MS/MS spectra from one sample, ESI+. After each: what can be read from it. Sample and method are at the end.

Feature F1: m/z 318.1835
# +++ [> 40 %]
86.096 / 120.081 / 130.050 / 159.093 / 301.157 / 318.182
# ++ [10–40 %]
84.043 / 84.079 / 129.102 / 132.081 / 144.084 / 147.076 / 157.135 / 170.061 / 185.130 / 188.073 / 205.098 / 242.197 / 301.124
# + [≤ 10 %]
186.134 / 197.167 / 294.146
C17H24N3O3+; most likely C17H23N3O3 as [M+H]+. No structure assigned. A better scan would help confirm this. (p = 0.77). tR 2.8 min.
Peaks:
  318.182 precursor
  301.157 C17H21N2O3+ (NH3 lost)
  205.098 C11H13N2O2+ (C6H11NO lost)
  197.167 C11H21N2O+ (C6H3NO2 lost)
  188.073 C11H10NO2+ (C6H14N2O lost)
  185.130 C9H17N2O2+ (C8H7NO lost)
  170.061 C11H8NO+ (C6H16N2O2 lost)
  159.093 C10H11N2+ (C7H13NO3 lost)
  157.135 C8H17N2O+ (C9H7NO2 lost)
  147.076 C5H11N2O3+ (C12H13N lost)
  132.081 C9H10N+ (C8H14N2O3 lost)
  130.050 C5H8NO3+ (C12H16N2 lost)
  129.102 C6H13N2O+ (C11H11NO2 lost)
  120.081 C8H10N+ (C9H14N2O3 lost)
  86.096 C5H12N+
  84.079 C5H10N+
  84.043 C4H6NO+
Ranked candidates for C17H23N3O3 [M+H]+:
  H-ile-trp-oh, CCC(C)C(N)C(=O)NC(Cc1c[nH]c2ccccc12)C(=O)O: 0.19
  Leu-Trp, CC(C)CC(N)C(=O)NC(Cc1c[nH]c2ccccc12)C(=O)O: 0.08
  not listed: 0.73

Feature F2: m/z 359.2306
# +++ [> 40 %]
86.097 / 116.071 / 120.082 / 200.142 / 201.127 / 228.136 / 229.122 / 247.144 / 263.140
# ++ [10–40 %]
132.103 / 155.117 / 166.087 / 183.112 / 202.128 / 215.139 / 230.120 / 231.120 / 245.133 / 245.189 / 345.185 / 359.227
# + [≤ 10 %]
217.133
Tentatively Asn-Leu-Ile, CCC(C)C(NC(=O)C(CC(C)C)NC(=O)C(N)CC(N)=O)C(=O)O or a related isomer (C16H30N4O5, [M+H]+). Likely class: Polypeptides. (p = 0.51). tR 2.7 min.
Peaks:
  359.227 precursor
  263.140 C14H19N2O3+ (C2H12N2O2 lost)
  245.189 C12H25N2O3+ (C4H6N2O2 lost)
  230.120 C14H16NO2+ (C2H15N3O3 lost)
  228.136 C10H18N3O3+ (C6H13NO2 lost)
  215.139 C10H19N2O3+ (C6H12N2O2 lost)
  201.127 C14H17O+ (C2H14N4O4 lost)
  183.112 C9H15N2O2+ (C7H16N2O3 lost)
  166.087 C9H12NO2+ (C7H19N3O3 lost)
  155.117 C8H15N2O+
  132.103 C6H14NO2+
  120.082 C8H10N+
  116.071 C5H10NO2+
  86.097 C5H12N+

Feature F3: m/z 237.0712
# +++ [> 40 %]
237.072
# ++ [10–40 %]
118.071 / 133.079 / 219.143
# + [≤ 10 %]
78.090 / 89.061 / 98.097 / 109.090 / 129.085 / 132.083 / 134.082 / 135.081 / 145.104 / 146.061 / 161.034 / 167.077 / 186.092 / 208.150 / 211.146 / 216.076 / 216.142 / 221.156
Tentative composition C11H13N2O2S+. A better scan would help confirm this. tR 2.8 min.

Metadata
Organism or sample type: Mus musculus
Mass spectrometer: maXis
Preparation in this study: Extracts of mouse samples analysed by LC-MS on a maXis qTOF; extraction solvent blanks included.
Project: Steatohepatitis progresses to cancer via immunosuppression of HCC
Tags: HCC, NAFLD, NASH
